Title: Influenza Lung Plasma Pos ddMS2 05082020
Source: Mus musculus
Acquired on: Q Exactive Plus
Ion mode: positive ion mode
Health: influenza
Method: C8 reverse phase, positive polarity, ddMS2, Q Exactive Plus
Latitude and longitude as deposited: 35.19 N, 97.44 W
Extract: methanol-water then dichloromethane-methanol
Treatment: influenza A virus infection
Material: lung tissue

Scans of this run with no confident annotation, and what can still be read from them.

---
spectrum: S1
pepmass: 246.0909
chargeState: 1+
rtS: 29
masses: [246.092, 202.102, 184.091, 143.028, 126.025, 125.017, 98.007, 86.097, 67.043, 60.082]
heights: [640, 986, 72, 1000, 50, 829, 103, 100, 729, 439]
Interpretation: Tentatively C[N+](C)(C)C(Cc1cnc(SO)[nH]1)C(=O)O or a related isomer (C9H16N3O3S, [M]+). (p = 0.51).
Ranked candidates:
C[N+](C)(C)C(C(=O)[O-])C(O)c1c[nH]c(=S)[nH]1 as [M+H]+: 0.27
C[N+](C)(C)C(Cc1cnc(SO)[nH]1)C(=O)O as [M]+: 0.21
none of these: 0.52
Assigned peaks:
m/z 60.082 C3H10N+ loss of C6H6N2O3S
m/z 86.097 C5H12N+ loss of C4H4N2O3S
m/z 98.007 C4H4NS+ loss of C5H12N2O3
m/z 125.017 C5H5N2S+ loss of C4H11NO3
m/z 143.028 C5H7N2OS+ loss of C4H9NO2
m/z 184.091 C8H14N3S+ loss of CH2O3
m/z 202.102 C8H16N3OS+ loss of CO2
m/z 246.092 C9H16N3O3S+ precursor

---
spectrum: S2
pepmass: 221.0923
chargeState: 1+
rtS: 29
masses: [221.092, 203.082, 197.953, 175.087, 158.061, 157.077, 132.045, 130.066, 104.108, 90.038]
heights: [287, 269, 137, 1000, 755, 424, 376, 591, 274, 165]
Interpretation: Tentatively Oxindolylalanine, NC(CC1C(=O)Nc2ccccc21)C(=O)O (C11H12N2O3, [M+H]+). (p = 0.60).
Ranked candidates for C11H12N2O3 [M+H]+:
Oxindolylalanine, NC(CC1C(=O)Nc2ccccc21)C(=O)O: 0.60
O=C(O)C1CC2c3ccccc3NOC2N1: 0.04
2-(3-amino-2-oxo-3,4-dihydro-1H-quinolin-4-yl)acetic acid, NC1C(=O)Nc2ccccc2C1CC(=O)O: 0.04
O=C(O)C1CC2(O)c3ccccc3NC2N1: 0.03
none of these: 0.29
Assigned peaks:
m/z 130.066 C9H8N+ loss of C2H5NO3
m/z 132.045 C8H6NO+ loss of C3H7NO2
m/z 157.077 C10H9N2+ loss of CH2O2 + H2O
m/z 158.061 C10H8NO+ loss of CH5NO2
m/z 175.087 C10H11N2O+ loss of CH2O2
m/z 203.082 C11H11N2O2+ loss of H2O
m/z 221.092 C11H13N2O3+ precursor

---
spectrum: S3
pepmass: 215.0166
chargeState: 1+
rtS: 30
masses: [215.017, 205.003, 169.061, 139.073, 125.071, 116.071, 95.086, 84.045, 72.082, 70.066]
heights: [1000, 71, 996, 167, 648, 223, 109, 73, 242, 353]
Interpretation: Formula: undetermined. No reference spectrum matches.

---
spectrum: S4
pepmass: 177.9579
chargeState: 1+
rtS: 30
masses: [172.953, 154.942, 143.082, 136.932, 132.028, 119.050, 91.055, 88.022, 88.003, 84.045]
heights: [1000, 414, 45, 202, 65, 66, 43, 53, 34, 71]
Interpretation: Likely inorganic or metal-containing ion. (p = 0.80)

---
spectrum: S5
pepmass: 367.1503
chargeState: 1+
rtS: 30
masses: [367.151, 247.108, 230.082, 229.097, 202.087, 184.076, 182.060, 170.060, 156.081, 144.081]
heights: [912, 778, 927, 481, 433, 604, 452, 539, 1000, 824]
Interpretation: The ion at 184.076 would be the monomer if this is a proton-bound dimer. Ranked ion formulas (unconfirmed): C17H23N2O7+, score 0.92. If right, neutral C17H22N2O7, [M+H]+. Assuming C17H23N2O7+: main product ions: 247.108 C13H15N2O3+, 230.082 C13H12NO3+, 202.087 C12H12NO2+, 184.076 C12H10NO+, 182.060 C12H8NO+, 170.060 C11H8NO+, 156.081 C11H10N+, 144.081 C10H10N+. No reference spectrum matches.

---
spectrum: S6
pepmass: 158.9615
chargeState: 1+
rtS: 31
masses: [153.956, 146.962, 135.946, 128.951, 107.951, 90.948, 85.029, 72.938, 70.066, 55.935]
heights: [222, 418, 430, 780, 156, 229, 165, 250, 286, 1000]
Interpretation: Likely inorganic or metal-containing ion. (p = 0.80)

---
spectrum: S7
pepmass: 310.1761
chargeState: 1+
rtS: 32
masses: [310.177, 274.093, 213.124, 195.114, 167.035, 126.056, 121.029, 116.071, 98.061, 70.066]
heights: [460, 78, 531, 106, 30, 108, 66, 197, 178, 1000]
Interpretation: [M+H]+ of C15H23N3O4; probably Pro-Pro-Pro, O=C(O)C1CCCN1C(=O)C1CCCN1C(=O)C1CCCN1 or a near isomer. Likely class: Polypeptides. (p = 0.78).
Ranked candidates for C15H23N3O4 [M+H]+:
Pro-Pro-Pro, O=C(O)C1CCCN1C(=O)C1CCCN1C(=O)C1CCCN1: 0.78
none of these: 0.22
Assigned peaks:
m/z 70.066 C4H8N+
m/z 98.061 C5H8NO+
m/z 116.071 C5H10NO2+ loss of C10H14N2O2
m/z 121.029 C7H5O2+ loss of C8H19N3O2
m/z 126.056 C6H8NO2+ loss of C9H16N2O2
m/z 195.114 C10H15N2O2+ loss of C5H9NO2
m/z 213.124 C10H17N2O3+ loss of C5H7NO
m/z 310.177 C15H24N3O4+ precursor

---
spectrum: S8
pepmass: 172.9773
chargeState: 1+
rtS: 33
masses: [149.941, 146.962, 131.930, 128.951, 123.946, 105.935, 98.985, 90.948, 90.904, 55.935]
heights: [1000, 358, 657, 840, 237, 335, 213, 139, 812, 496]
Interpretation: Likely inorganic or metal-containing ion. (p = 0.80)

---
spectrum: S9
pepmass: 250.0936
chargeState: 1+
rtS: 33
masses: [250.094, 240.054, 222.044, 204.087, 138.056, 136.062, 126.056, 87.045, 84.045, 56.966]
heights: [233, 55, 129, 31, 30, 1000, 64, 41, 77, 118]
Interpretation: Best ion formula, uncertain: C10H12N5O3+. This ion alone may not settle the call. (p = 0.87).
Assigned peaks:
m/z 84.045 C4H6NO+ loss of C6H6N4O2
m/z 87.045 C4H7O2+ loss of C6H5N5O
m/z 126.056 C6H8NO2+ loss of C4H4N4O
m/z 136.062 C5H6N5+ loss of C5H6O3
m/z 250.094 C10H12N5O3+ precursor

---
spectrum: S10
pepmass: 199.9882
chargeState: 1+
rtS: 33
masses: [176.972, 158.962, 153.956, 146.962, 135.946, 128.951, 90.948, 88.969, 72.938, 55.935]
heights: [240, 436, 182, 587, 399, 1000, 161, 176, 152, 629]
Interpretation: Likely inorganic or metal-containing ion. (p = 0.80)

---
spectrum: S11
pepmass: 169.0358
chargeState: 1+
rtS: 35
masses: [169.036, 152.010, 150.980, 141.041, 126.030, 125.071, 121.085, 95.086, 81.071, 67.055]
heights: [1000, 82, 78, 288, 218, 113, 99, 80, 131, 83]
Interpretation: Tentatively Uric acid, O=c1[nH]c(=O)c2[nH]c(O)nc2[nH]1 (C5H4N4O3, [M+H]+).

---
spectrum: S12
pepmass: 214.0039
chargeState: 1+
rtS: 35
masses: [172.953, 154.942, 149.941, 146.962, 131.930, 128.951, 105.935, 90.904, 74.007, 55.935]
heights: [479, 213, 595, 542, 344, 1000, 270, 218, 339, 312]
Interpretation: Likely inorganic or metal-containing ion. (p = 0.80)

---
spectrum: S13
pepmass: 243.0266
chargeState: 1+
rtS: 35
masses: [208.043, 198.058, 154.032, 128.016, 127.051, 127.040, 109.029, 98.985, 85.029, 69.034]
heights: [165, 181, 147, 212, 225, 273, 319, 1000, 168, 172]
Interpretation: Tentatively Glucose 6-phosphate, O=P(O)(O)OCC1OC(O)C(O)C(O)C1O or a related isomer (C6H13O9P, [M+H-H2O]+). Likely class: Organooxygen compounds. (p = 0.50).
Ranked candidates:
Glucose 6-phosphate, O=P(O)(O)OCC1OC(O)C(O)C(O)C1O as [M+H-H2O]+: 0.13
O=P1(O)OCC2OC(O)C(O)C(O)C2O1 as [M+H]+: 0.05
none of these: 0.82
Assigned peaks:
m/z 69.034 C4H5O+ loss of C2H7O7P
m/z 85.029 C4H5O2+ loss of C2H7O6P
m/z 98.985 H4O4P+ loss of C6H8O4
m/z 109.029 C6H5O2+ loss of H7O6P
m/z 127.040 C6H7O3+ loss of H5O5P

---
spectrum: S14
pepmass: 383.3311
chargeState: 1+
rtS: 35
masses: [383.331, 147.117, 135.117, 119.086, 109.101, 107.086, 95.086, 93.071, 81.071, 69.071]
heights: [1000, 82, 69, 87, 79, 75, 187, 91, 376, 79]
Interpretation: Fragments with one fitting formula: 147.117 C11H15+, 135.117 C10H15+, 119.086 C9H11+, 109.101 C8H13+, 107.086 C8H11+, 95.086 C7H11+, 93.071 C7H9+, 81.071 C6H9+, 69.071 C5H9+. Formula: undetermined. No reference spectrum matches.

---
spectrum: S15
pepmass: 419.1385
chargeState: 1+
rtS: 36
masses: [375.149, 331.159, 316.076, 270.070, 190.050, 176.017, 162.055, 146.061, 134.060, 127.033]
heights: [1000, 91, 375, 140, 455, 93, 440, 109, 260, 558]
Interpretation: Ranked ion formulas (unconfirmed): C19H23N4O5S+, score 0.56. If right, neutral C19H22N4O5S, [M+H]+. Assuming C19H23N4O5S+: peaks explained: 375.149 C18H23N4O3S+, 316.076 C15H14N3O3S+, 270.070 C14H12N3OS+, 190.050 C10H8NO3+, 176.017 C9H6NOS+, 162.055 C9H8NO2+, 146.061 C9H8NO+, 134.060 C8H8NO+, 127.033 C5H7N2S+. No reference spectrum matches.
